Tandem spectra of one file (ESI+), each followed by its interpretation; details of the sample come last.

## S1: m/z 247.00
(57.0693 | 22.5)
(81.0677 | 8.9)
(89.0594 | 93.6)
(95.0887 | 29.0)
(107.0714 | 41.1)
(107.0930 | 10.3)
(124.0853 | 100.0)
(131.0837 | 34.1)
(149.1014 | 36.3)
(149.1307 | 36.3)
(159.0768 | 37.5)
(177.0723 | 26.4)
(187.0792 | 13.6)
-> Reads as inorganic or metal-containing ion. This scan alone may not settle the call. It comes off at 14.3 min.

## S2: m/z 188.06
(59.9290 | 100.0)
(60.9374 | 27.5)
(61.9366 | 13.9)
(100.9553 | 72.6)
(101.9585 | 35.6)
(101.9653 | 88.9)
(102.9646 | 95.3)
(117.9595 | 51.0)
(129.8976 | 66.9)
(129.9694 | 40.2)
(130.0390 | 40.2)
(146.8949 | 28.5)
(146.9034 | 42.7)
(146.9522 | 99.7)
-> Reads as inorganic or metal-containing ion. It comes off at 14.3 min.

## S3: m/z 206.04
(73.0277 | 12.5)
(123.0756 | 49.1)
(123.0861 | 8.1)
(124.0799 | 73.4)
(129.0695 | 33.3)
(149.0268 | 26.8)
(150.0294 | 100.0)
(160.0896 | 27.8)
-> No annotation. It comes off at 14.3 min.

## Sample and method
Instrument: ABI Sciex 5600 TripleTOF
Preparation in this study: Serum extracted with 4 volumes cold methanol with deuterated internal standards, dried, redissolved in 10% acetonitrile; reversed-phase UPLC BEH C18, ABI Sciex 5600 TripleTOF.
Run type: standard
Run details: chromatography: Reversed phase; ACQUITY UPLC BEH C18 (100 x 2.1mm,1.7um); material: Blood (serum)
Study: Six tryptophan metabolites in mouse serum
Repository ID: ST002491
